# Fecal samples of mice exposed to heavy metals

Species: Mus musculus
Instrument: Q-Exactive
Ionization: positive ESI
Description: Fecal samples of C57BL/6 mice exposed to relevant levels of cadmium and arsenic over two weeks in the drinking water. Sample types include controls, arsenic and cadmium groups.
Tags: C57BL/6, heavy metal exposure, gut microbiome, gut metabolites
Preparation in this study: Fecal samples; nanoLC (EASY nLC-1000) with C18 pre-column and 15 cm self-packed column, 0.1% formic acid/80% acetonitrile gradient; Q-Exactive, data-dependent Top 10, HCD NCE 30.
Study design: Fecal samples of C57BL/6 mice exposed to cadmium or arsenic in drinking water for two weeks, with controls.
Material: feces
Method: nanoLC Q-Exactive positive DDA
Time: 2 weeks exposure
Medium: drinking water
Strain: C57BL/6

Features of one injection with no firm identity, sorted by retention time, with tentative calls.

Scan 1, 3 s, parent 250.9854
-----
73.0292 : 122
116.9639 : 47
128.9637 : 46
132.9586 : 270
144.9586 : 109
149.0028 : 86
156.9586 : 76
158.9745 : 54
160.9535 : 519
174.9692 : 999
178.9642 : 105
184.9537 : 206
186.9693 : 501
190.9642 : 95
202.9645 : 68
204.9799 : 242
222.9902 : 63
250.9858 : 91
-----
Likely iron adduct ion: FeC6H11O7+.

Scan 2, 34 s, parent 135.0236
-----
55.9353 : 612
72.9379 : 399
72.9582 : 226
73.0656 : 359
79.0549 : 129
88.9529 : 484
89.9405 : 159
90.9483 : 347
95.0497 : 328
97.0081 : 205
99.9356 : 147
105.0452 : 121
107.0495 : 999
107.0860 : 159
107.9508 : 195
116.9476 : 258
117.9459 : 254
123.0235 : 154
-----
Formula: undetermined. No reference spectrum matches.

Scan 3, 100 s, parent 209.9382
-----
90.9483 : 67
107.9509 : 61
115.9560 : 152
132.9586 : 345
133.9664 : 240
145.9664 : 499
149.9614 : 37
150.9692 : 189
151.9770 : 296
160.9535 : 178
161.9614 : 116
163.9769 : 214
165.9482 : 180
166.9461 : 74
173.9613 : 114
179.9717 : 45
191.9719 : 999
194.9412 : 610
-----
Reads as inorganic or metal-containing ion.

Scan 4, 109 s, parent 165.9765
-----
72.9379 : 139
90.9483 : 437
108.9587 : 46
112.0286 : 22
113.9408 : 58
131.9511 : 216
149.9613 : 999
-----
Reads as inorganic or metal-containing ion.

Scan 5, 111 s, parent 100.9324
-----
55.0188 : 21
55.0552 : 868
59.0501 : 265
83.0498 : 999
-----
Formula: undetermined. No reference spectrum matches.

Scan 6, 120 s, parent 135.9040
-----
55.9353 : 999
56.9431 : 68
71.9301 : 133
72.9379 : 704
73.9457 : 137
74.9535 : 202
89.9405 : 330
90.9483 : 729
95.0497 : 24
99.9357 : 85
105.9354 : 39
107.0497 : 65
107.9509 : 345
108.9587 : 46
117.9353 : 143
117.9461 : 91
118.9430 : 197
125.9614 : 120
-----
Reads as inorganic or metal-containing ion.

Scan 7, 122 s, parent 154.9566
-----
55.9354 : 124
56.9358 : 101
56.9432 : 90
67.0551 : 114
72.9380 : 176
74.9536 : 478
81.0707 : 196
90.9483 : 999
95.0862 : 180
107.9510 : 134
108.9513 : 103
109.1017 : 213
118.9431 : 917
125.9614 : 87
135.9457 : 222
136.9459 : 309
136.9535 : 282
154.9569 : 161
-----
Reads as inorganic or metal-containing ion.

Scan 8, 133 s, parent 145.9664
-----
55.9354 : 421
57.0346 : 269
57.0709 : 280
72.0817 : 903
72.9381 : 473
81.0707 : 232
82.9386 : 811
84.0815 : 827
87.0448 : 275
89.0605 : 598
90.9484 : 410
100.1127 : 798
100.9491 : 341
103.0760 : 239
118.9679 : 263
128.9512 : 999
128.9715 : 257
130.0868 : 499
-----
Formula: undetermined. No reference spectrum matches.

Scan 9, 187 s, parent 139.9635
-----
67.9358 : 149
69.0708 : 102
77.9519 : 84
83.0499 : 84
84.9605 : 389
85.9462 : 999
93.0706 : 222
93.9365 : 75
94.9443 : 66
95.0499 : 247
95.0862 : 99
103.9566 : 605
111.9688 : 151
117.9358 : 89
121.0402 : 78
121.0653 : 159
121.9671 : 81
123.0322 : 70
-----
Losses from the precursor: CO to 111.9688. Formula: undetermined. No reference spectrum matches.

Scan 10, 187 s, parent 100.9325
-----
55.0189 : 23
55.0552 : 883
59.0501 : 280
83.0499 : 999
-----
Formula: undetermined. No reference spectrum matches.

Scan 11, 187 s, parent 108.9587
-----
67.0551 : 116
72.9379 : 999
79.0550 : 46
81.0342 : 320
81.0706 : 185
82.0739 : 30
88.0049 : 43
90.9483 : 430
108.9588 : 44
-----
Losses from the precursor: H2O to 90.9483, 2 H2O to 72.9379. Formula: undetermined. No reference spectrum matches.

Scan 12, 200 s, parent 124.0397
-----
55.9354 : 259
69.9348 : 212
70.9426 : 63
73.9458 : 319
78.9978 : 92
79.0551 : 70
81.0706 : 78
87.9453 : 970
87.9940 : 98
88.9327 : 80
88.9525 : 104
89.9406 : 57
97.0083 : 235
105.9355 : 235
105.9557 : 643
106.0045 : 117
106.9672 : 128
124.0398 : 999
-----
Ion formula probably C6H6NO2+. This spectrum alone may not be enough to confirm it. Much of the strong signal is not assigned to this ion.

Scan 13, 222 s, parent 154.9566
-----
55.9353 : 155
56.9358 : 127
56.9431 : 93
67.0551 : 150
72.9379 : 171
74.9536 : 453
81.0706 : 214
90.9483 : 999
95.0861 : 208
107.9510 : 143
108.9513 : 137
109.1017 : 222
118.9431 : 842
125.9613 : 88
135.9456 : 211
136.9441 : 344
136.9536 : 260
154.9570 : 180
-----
Reads as inorganic or metal-containing ion.

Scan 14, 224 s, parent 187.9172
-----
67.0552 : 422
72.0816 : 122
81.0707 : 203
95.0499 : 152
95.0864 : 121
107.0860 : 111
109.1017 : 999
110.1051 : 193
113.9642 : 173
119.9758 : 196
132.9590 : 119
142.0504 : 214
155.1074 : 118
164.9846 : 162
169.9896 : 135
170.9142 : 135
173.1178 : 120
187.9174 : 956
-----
Formula: undetermined. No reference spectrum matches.

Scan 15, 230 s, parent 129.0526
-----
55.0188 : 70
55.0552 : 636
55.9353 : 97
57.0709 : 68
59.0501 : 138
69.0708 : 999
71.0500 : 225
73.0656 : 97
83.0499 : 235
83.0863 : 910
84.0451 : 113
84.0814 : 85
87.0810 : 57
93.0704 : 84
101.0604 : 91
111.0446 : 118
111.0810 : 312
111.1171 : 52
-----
Ion formula probably C4H10NaO3+. This spectrum alone may not be enough to confirm it. Much of the strong signal is not assigned to this ion.
